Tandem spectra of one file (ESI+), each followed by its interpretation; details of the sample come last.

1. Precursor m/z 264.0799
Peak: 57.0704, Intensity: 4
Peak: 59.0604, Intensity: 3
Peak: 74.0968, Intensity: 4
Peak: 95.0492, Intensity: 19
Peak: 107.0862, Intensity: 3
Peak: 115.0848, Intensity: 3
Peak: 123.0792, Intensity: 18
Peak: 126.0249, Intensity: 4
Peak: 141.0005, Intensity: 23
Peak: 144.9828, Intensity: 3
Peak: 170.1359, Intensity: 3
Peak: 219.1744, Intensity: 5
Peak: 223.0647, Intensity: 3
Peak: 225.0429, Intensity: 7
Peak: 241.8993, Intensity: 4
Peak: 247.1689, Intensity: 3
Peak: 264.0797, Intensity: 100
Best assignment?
Ion C12H14N3O2S+, likely [M+H]+ of C12H13N3O2S; structure open. Confidence 0.89. It comes off at 168 s.
Possible structures for C12H13N3O2S [M+H]+ (probability): N-(4,6-dimethylpyrimidin-2-yl)benzenesulfonamide, Cc1cc(C)nc(NS(=O)(=O)c2ccccc2)n1, p=48%; not listed, p=52%
Peak assignments: 264.0797 C12H14N3O2S+ precursor; 223.0647 C11H13NO2S+•; 141.0005 C6H5O2S+; 126.0249 C5H6N2S+•; 123.0792 C6H9N3+•; 107.0862 C8H11+; 95.0492 C6H7O+; 59.0604 C2H7N2+; 57.0704 C4H9+

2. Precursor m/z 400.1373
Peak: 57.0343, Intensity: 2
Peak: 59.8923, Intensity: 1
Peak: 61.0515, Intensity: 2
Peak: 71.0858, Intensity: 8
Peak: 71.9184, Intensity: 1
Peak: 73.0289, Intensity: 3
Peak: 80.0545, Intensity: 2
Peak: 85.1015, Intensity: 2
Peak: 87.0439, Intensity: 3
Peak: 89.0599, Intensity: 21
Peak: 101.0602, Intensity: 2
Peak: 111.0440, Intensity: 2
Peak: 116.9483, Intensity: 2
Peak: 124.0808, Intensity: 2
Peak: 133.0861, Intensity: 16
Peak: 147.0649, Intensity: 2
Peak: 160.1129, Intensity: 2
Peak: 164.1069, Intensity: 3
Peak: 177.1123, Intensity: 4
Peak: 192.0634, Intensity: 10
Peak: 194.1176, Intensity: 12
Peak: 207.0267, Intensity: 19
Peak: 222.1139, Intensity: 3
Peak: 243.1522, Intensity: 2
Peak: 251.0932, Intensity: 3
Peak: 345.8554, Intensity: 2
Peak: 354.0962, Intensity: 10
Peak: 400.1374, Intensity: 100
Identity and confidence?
Tentative composition C19H23NNaO7+. This ion alone may not settle the call. Confidence 0.74. It comes off at 168 s.
Peak assignments: 400.1374 C19H23NNaO7+ precursor; 354.0962 C17H17NNaO6+; 251.0932 C13H15O5+; 222.1139 C12H16NO3+; 207.0267 C8H8NaO5+; 194.1176 C11H16NO2+; 192.0634 C8H11NNaO3+; 177.1123 C8H17O4+; 164.1069 C10H14NO+; 160.1129 C11H14N+; 147.0649 C6H11O4+; 133.0861 C6H13O3+; 111.0440 C6H7O2+; 101.0602 C5H9O2+; 89.0599 C4H9O2+; 87.0439 C4H7O2+; 85.1015 C6H13+; 73.0289 C3H5O2+; 71.0858 C5H11+; 57.0343 C3H5O+

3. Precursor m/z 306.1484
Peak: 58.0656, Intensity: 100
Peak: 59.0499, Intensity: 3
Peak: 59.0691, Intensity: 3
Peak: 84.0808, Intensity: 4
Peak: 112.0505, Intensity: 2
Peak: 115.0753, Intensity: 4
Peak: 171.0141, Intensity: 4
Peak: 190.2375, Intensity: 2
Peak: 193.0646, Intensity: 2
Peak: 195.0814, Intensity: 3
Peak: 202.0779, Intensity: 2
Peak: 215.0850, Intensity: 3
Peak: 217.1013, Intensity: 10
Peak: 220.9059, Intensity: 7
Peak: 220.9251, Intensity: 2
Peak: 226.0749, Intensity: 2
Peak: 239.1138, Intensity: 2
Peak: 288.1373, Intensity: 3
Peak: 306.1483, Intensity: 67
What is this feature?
Tentative composition C20H20NO2+. Confidence 0.57. It comes off at 170 s.
Peak assignments: 306.1483 C20H20NO2+ precursor; 217.1013 C17H13+; 58.0656 C3H8N+

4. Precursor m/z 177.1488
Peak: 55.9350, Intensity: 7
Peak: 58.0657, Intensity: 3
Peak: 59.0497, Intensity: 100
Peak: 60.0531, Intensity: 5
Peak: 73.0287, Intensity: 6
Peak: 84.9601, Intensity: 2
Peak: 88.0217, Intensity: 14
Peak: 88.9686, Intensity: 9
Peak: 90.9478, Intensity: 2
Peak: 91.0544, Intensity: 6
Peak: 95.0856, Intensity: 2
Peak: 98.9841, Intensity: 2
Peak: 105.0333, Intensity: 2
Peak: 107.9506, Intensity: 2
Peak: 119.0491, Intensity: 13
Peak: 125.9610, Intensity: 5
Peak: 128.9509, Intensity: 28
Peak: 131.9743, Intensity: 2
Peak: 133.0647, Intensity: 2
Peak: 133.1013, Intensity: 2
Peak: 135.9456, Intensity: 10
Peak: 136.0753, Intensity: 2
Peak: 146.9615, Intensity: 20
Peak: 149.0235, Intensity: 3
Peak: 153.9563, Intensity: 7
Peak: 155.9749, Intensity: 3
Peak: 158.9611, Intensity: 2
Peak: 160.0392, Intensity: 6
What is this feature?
Tentative composition C9H21O3+. Likely class: Organooxygen compounds. Confidence 0.85. It comes off at 171 s.
Peak assignments: 73.0287 C3H5O2+; 59.0497 C3H7O+

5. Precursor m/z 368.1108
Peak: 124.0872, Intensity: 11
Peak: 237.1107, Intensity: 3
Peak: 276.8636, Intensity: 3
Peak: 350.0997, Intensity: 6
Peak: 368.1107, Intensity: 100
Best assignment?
Tentative composition C18H19NNaO6+. Confidence 0.71. It comes off at 171 s.
Peak assignments: 368.1107 C18H19NNaO6+ precursor; 350.0997 C18H17NNaO5+; 237.1107 C13H17O4+

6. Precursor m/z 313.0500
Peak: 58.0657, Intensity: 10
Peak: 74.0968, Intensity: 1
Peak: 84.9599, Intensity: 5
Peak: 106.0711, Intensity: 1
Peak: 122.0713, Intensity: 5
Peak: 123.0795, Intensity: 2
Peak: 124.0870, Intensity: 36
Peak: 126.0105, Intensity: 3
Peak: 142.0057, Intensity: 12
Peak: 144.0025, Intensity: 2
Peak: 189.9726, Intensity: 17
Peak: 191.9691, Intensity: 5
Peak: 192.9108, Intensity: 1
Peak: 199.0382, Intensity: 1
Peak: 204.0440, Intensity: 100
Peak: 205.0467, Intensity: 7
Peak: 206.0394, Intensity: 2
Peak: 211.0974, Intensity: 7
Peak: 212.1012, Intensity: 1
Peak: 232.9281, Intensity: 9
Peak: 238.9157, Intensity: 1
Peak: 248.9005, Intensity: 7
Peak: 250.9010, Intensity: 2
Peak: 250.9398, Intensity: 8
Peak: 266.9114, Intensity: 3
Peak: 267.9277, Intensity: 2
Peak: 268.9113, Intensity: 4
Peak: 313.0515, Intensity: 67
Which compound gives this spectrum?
Tentatively Cc1cc(C)nc(NS(=O)(=O)c2ccc(N)c(Cl)c2)n1 (C12H13ClN4O2S, [M+H]+). Likely class: Benzene and substituted derivatives. Confidence 0.52. It comes off at 176 s.
Possible structures for C12H13ClN4O2S [M+H]+ (probability): Cc1cc(C)nc(NS(=O)(=O)c2ccc(N)c(Cl)c2)n1, p=52%; Cc1cc(C)nc(NS(=O)(=O)c2ccc(N)cc2Cl)n1, p=16%; Cc1cc(C)nc(NS(=O)(=O)c2ccc(NCl)cc2)n1, p=4%; not listed, p=28%
Peak assignments: 313.0515 C12H14ClN4O2S+ precursor; 211.0974 C12H11N4+; 204.0440 C11H9ClN2+•; 189.9726 C6H5ClNO2S+; 142.0057 C6H5ClNO+; 124.0870 C6H10N3+; 122.0713 C6H8N3+; 58.0657 C3H8N+

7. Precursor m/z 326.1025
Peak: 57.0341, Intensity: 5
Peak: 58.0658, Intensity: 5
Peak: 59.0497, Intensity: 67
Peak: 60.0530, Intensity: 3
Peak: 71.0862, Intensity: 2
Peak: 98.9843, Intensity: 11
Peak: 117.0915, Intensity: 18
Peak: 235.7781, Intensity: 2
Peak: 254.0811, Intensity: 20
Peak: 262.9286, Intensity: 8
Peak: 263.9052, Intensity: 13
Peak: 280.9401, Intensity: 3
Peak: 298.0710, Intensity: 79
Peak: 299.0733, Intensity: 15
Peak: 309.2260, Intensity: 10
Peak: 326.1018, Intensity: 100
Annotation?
Ion C18H16NO5+, likely [M+H]+ of C18H15NO5; structure open. Confidence 0.77. It comes off at 177 s.
Peak assignments: 326.1018 C18H16NO5+ precursor; 298.0710 C16H12NO5+; 254.0811 C15H12NO3+; 59.0497 C3H7O+; 58.0658 C3H8N+; 57.0341 C3H5O+

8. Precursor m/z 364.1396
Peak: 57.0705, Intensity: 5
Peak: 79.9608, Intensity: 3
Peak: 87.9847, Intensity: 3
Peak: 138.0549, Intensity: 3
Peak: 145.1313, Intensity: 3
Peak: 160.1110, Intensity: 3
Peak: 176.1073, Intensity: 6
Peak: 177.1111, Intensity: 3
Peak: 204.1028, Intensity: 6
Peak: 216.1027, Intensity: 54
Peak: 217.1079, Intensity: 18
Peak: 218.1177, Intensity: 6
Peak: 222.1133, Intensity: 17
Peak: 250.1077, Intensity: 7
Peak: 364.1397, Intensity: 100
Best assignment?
Formula candidates: C18H22NO7+ (87% of fragment height). If C18H22NO7+: assigned ions: 250.1077 C13H16NO4+, 222.1133 C12H16NO3+, 218.1177 C13H16NO2+, 216.1027 C13H14NO2+, 204.1028 C12H14NO2+, 177.1111 C8H17O4+, 176.1073 C11H14NO+, 160.1110 C11H14N+, 57.0705 C4H9+. It comes off at 178 s.

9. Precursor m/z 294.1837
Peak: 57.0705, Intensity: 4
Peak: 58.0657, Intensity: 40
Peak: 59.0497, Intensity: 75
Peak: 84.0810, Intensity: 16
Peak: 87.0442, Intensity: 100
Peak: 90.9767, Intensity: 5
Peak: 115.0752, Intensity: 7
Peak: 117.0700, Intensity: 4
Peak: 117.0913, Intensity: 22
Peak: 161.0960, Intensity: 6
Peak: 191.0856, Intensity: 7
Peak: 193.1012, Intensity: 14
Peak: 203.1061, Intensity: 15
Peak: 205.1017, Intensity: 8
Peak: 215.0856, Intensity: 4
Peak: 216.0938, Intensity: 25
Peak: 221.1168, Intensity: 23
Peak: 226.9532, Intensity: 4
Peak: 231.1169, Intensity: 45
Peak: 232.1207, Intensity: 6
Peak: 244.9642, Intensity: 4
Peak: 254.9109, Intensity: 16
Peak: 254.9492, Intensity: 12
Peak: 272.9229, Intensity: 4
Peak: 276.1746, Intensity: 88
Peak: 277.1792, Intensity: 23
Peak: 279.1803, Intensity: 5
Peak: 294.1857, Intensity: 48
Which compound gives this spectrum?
Ion C20H24NO+, likely [M+H]+ of C20H23NO; structure open. Confidence 0.97. It comes off at 180 s.
Possible structures for C20H23NO [M+H]+ (probability): E-10-Hydroxyamitriptyline, CN(C)CCC=C1c2ccccc2CC(O)c2ccccc21, p=24%; CN(C)CCCC1(O)C=c2ccccc2=Cc2ccccc21, p=4%; not listed, p=72%
Peak assignments: 294.1857 C20H24NO+ precursor; 276.1746 C20H22N+; 231.1169 C18H15+; 216.0938 C17H12+•; 205.1017 C16H13+; 193.1012 C15H13+; 191.0856 C15H11+; 161.0960 C11H13O+; 84.0810 C5H10N+; 59.0497 C3H7O+; 58.0657 C3H8N+

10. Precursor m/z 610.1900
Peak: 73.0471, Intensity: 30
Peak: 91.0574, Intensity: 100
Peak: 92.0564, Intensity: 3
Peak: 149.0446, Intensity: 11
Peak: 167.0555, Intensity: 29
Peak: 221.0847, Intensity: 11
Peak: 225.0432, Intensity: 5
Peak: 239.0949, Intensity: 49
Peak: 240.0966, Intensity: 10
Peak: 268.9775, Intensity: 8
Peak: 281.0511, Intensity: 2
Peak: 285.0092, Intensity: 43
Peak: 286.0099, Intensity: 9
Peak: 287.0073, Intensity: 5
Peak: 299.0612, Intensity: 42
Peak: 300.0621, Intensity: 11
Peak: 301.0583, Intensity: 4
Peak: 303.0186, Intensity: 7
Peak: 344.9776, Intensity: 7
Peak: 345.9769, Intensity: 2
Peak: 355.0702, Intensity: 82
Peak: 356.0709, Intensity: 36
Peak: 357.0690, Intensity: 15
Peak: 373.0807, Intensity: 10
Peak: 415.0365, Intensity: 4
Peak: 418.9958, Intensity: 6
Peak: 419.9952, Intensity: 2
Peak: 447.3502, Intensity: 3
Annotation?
Likely siloxane background ion. Confidence 0.95. It comes off at 181 s.

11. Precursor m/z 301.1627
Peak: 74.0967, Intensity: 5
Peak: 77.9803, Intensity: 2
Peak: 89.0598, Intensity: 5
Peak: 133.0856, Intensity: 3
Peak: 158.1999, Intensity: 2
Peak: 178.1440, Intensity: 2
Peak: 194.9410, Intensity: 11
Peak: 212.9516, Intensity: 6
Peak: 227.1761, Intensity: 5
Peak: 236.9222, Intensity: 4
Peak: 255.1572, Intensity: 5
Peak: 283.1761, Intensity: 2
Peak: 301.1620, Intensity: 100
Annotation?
Tentative composition C13H26NaO6+. This ion alone may not settle the call. It comes off at 181 s.

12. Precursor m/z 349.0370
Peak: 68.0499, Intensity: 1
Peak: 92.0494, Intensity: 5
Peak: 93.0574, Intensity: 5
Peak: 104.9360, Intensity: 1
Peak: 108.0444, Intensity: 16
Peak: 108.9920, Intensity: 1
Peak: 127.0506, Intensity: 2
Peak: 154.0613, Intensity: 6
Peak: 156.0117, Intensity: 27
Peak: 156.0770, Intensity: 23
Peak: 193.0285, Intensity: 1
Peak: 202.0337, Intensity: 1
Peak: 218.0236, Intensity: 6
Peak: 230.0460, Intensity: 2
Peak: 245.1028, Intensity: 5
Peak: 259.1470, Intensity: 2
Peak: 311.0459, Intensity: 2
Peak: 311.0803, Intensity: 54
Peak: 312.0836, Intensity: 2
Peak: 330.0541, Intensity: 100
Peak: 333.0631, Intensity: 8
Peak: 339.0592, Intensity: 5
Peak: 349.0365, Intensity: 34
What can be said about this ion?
Tentative composition C12H14KN4O4S+. Much of the strong signal is not assigned to this ion. It comes off at 185 s.

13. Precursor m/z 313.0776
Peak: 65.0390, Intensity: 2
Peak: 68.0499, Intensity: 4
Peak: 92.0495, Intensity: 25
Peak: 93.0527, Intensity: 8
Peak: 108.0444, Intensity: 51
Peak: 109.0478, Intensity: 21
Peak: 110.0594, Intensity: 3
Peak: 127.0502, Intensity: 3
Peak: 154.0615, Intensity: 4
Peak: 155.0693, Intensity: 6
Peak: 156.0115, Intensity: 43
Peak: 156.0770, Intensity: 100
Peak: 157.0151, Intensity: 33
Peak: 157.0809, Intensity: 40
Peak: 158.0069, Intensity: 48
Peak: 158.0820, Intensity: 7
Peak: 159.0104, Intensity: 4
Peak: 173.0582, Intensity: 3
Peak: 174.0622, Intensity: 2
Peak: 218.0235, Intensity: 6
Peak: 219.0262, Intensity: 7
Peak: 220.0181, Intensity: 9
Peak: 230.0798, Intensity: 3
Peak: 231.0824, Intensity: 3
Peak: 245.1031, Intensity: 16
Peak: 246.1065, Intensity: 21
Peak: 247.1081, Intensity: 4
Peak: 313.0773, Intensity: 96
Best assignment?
Tentatively Sulfadimethoxine, COc1cc(NS(=O)(=O)c2ccc(N)cc2)nc(OC)n1 (C12H14N4O4S, [M+H]+). The selected precursor is its M+2 isotope peak. Confidence 0.50. It comes off at 186 s.

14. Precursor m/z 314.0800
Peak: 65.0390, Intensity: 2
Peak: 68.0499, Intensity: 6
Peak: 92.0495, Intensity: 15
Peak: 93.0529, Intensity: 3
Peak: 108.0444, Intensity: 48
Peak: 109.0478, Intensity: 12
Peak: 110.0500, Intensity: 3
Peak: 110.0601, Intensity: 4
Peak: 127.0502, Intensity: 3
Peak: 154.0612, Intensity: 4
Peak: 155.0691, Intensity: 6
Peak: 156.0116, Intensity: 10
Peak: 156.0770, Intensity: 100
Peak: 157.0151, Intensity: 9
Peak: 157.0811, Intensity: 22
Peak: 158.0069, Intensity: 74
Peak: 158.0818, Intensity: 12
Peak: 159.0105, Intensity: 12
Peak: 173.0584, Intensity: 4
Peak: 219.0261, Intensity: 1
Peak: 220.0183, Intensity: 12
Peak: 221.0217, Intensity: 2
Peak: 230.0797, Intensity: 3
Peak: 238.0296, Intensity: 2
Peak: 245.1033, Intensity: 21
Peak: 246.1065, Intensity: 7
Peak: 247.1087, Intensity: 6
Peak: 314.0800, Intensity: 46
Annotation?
Small ions: 92.0495 C6H6N+, 68.0499 C4H6N+. Formula candidates: C12H16N3O5S+ (81% of fragment height). It comes off at 187 s.

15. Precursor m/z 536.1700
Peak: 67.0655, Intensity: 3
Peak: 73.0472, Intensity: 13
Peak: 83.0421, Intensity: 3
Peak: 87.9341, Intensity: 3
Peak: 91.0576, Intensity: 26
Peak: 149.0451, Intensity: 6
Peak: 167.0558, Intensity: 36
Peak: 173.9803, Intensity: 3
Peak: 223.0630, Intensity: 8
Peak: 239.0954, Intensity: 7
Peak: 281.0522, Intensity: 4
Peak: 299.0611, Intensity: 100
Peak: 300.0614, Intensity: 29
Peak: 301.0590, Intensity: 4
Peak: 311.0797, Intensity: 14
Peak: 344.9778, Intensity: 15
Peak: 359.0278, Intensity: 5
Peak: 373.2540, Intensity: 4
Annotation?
Likely siloxane background ion. Confidence 0.95. It comes off at 191 s.

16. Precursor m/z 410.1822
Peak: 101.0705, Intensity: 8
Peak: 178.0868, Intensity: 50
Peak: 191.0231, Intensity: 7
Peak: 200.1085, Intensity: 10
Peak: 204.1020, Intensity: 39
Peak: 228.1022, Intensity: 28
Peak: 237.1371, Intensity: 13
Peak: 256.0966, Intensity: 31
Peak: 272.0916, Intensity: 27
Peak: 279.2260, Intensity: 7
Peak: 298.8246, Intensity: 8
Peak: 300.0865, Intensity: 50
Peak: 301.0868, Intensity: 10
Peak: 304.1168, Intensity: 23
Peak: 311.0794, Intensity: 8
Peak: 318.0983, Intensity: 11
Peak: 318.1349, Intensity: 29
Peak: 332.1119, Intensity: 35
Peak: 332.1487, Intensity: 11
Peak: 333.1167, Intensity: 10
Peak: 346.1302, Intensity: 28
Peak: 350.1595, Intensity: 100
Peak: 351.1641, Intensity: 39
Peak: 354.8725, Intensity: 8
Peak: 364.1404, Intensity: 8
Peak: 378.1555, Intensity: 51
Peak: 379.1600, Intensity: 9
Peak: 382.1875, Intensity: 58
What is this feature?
Ion C20H28NO8+, likely [M+H]+ of C20H27NO8; structure open. Confidence 0.82. It comes off at 192 s.
Peak assignments: 382.1875 C19H28NO7+; 378.1555 C19H24NO7+; 364.1404 C18H22NO7+; 350.1595 C18H24NO6+; 346.1302 C18H20NO6+; 332.1487 C18H22NO5+; 332.1119 C17H18NO6+; 318.1349 C17H20NO5+; 304.1168 C16H18NO5+; 300.0865 C13H16O8+•; 237.1371 C13H19NO3+•; 228.1022 C14H14NO2+; 204.1020 C12H14NO2+; 200.1085 C13H14NO+; 178.0868 C10H12NO2+

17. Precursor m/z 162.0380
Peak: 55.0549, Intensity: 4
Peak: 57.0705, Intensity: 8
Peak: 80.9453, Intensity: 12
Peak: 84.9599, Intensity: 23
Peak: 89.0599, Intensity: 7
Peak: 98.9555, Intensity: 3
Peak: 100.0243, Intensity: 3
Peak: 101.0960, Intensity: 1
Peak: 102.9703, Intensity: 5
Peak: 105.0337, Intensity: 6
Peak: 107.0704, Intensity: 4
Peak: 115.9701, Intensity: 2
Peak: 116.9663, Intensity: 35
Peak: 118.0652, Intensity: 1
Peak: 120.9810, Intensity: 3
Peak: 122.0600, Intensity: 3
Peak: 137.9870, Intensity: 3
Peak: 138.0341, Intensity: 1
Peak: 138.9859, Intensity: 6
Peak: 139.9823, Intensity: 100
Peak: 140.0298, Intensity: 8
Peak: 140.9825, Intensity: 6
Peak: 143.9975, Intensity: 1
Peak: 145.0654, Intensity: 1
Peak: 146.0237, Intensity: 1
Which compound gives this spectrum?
Unassigned. It comes off at 193 s.

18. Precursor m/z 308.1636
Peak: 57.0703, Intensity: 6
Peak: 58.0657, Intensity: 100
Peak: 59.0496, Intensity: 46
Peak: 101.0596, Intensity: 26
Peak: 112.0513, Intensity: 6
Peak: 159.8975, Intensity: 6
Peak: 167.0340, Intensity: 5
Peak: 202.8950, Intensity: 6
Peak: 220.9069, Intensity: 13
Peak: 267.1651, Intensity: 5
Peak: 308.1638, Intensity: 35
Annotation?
Tentative composition C20H22NO2+. Confidence 0.53. It comes off at 196 s.
Peak assignments: 308.1638 C20H22NO2+ precursor; 101.0596 C5H9O2+; 59.0496 C3H7O+; 58.0657 C3H8N+; 57.0703 C4H9+

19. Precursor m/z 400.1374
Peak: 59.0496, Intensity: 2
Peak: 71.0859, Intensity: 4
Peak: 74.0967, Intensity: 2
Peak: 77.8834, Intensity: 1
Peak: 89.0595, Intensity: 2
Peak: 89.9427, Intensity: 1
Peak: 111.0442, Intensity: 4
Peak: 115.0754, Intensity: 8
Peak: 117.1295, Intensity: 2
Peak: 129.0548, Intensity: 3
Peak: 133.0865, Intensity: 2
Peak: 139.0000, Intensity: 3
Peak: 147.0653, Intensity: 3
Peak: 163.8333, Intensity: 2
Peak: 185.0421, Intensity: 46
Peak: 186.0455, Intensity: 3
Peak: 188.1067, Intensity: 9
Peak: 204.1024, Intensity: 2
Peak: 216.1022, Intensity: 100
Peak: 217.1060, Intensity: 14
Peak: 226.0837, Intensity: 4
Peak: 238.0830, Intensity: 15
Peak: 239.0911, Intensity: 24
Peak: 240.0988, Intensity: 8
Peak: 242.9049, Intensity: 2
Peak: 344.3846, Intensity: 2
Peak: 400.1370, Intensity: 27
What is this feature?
Ion C19H23NNaO7+, likely [M+Na]+ of C19H23NO7; structure open. Confidence 0.84. It comes off at 199 s.
Peak assignments: 400.1370 C19H23NNaO7+ precursor; 240.0988 C13H15NNaO2+; 239.0911 C12H15O5+; 238.0830 C13H13NNaO2+; 226.0837 C12H13NNaO2+; 216.1022 C13H14NO2+; 188.1067 C12H14NO+; 185.0421 C6H10NaO5+; 115.0754 C6H11O2+; 111.0442 C6H7O2+

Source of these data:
Instrument: Q Exactive
Study design: Data set from a Q Exactive LC-MS/MS study of a cyclic peptide natural product, 94NPD2, which is similar to veraguamides. The runs include the sample, related fraction, blanks and a standard mix; no comparison between biological conditions is designed.
Preparation in this study: Thermo Vanquish UHPLC coupled to Q Exactive, data-dependent acquisition, positive ionisation mode.
Material: standard mix
Run type: standard
Method: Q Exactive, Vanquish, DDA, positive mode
Project: cyclic peptide 94NPD2 - positive mode
